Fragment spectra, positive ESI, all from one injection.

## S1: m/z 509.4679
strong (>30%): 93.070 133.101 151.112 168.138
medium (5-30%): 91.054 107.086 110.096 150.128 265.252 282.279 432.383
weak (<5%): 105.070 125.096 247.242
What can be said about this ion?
Best ion formula, uncertain: C31H61N2O3+. Another ion of the same compound would help confirm this. Estimated probability 0.89. Elutes at 11.9 min.
Assigned peaks: 432.383 C28H50NO2+ loss of C3H11NO; 282.279 C18H36NO+; 265.252 C18H33O+; 168.138 C10H18NO+; 151.112 C10H15O+; 150.128 C10H16N+; 133.101 C10H13+; 125.096 C8H13O+; 110.096 C7H12N+; 107.086 C8H11+; 105.070 C8H9+; 93.070 C7H9+; 91.054 C7H7+

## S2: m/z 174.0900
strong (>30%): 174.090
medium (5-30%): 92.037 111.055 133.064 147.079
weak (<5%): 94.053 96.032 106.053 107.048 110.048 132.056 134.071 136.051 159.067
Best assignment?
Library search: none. No formula scored well. Mass differences fit HCN to 147.079. Low-mass fragments fit 134.071 C7H8N3+, 132.056 C7H6N3+. Elutes at 12.4 min.

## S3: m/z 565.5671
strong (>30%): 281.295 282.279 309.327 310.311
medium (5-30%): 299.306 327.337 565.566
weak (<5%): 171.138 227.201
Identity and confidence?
[M+H]+ of C36H72N2O2; probably N-[2-(hexadecanoylamino)ethyl]octadecanamide, CCCCCCCCCCCCCCCCCC(=O)NCCNC(=O)CCCCCCCCCCCCCCC or a near isomer. Class: Fatty Acyls. Estimated probability 0.73. Elutes at 11.9 min.
Candidates for C36H72N2O2 [M+H]+, with the chance of each: N-[2-(hexadecanoylamino)ethyl]octadecanamide, CCCCCCCCCCCCCCCCCC(=O)NCCNC(=O)CCCCCCCCCCCCCCC: 0.73; none of these: 0.27
Assigned peaks: 565.566 C36H73N2O2+ precursor; 327.337 C20H43N2O+; 310.311 C20H40NO+; 309.327 C20H41N2+; 299.306 C18H39N2O+; 282.279 C18H36NO+; 281.295 C18H37N2+

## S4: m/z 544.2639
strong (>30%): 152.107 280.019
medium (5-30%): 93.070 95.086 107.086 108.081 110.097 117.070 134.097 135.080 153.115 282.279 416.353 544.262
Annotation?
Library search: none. No formula scored well. Low-mass fragments fit 152.107 C9H14NO+, 135.080 C9H11O+, 134.097 C9H12N+, 117.070 C9H9+, 110.097 C7H12N+, 108.081 C7H10N+, 107.086 C8H11+, 95.086 C7H11+, 93.070 C7H9+. Elutes at 12.4 min.

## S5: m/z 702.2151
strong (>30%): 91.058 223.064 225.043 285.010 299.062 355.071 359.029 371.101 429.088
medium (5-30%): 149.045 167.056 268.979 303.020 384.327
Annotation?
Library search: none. No formula scored well. Elutes at 12.2 min.

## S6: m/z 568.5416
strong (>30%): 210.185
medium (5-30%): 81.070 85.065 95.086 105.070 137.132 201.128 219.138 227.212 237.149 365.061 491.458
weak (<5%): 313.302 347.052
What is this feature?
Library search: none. Formula candidates: C34H70N3O3+ (76% of fragment height). Low-mass fragments fit 137.132 C10H17+, 105.070 C8H9+, 95.086 C7H11+, 85.065 C5H9O+, 81.070 C6H9+. Elutes at 12.1 min.

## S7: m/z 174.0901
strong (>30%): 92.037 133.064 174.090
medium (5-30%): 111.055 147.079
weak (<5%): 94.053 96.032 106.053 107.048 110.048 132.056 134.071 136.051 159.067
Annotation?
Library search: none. No formula scored well. Mass differences fit HCN to 147.079. Low-mass fragments fit 134.071 C7H8N3+, 132.056 C7H6N3+. Elutes at 12.2 min.

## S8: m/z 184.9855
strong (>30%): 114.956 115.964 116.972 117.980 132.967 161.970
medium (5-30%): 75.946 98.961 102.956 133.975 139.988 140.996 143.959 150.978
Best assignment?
Likely inorganic or metal-containing ion. Estimated probability 0.80. Elutes at 12.4 min.

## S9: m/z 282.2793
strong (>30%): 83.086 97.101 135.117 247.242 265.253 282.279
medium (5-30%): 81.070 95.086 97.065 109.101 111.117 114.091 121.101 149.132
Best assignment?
A weak lead: FA 18:1 amide, C18H35NO, [M+H]+. Estimated probability 0.64. Elutes at 12.2 min.
Assigned peaks: 282.279 C18H36NO+ precursor; 265.253 C18H33O+ loss of NH3; 247.242 C18H31+ loss of H2O + NH3; 149.132 C11H17+; 135.117 C10H15+; 121.101 C9H13+; 114.091 C6H12NO+; 111.117 C8H15+; 109.101 C8H13+; 97.101 C7H13+; 97.065 C6H9O+; 95.086 C7H11+; 83.086 C6H11+; 81.070 C6H9+

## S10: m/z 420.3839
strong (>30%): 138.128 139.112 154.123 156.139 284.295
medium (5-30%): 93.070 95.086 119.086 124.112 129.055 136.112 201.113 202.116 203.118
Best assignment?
Composition C27H50NO2+; not identified further. A better scan would help confirm this. Estimated probability 0.95. Elutes at 12.3 min.
Assigned peaks: 284.295 C18H38NO+; 156.139 C9H18NO+; 154.123 C9H16NO+; 139.112 C9H15O+; 138.128 C9H16N+; 136.112 C9H14N+; 124.112 C8H14N+; 119.086 C9H11+; 95.086 C7H11+; 93.070 C7H9+

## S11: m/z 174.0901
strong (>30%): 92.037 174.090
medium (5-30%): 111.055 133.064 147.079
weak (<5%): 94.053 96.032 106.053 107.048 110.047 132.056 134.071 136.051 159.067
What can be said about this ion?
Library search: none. No formula scored well. Mass differences fit HCN to 147.079. Low-mass fragments fit 134.071 C7H8N3+, 132.056 C7H6N3+. Elutes at 12.3 min.

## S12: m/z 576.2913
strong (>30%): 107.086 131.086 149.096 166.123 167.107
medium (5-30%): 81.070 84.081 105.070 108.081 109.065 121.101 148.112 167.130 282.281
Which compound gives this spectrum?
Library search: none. Formula candidates: C29H42N3O9+ (92% of fragment height). Low-mass fragments fit 167.107 C10H15O2+, 166.123 C10H16NO+, 149.096 C10H13O+, 148.112 C10H14N+, 131.086 C10H11+, 121.101 C9H13+, 109.065 C7H9O+, 108.081 C7H10N+, 107.086 C8H11+, 105.070 C8H9+, 84.081 C5H10N+, 81.070 C6H9+. Elutes at 12.0 min.

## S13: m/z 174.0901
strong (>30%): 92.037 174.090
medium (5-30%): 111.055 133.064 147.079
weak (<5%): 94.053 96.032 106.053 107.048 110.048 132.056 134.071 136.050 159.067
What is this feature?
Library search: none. No formula scored well. Mass differences fit HCN to 147.079. Low-mass fragments fit 134.071 C7H8N3+, 132.056 C7H6N3+. Elutes at 12.1 min.

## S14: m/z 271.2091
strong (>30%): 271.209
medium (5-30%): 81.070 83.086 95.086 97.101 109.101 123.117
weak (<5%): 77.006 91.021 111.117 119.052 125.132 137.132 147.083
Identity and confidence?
C16H31OS+; most likely C16H30OS as [M+H]+. No structure assigned. Estimated probability 0.87. Elutes at 12.5 min.
Assigned peaks: 271.209 C16H31OS+ precursor; 147.083 C7H15OS+; 137.132 C10H17+; 125.132 C9H17+; 123.117 C9H15+; 119.052 C5H11OS+; 111.117 C8H15+; 109.101 C8H13+; 97.101 C7H13+; 95.086 C7H11+; 91.021 C3H7OS+; 83.086 C6H11+; 81.070 C6H9+; 77.006 C2H5OS+

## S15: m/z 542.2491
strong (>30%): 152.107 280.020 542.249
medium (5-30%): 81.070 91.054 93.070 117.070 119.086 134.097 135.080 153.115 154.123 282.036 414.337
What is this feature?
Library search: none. No formula scored well. Low-mass fragments fit 154.123 C9H16NO+, 152.107 C9H14NO+, 135.080 C9H11O+, 134.097 C9H12N+, 119.086 C9H11+, 117.070 C9H9+, 93.070 C7H9+, 91.054 C7H7+, 81.070 C6H9+. Elutes at 12.2 min.

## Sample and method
Source given for the study: environmental samples
Acquired on: Q Exactive
Study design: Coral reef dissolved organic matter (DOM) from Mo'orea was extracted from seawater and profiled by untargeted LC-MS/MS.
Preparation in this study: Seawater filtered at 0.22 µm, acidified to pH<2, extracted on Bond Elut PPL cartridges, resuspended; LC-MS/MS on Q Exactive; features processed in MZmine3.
Method: Q Exactive LC-MS/MS, PPL extract
Setting: coral reef, Mo'orea
Material: seawater DOM (PPL extract)
Study: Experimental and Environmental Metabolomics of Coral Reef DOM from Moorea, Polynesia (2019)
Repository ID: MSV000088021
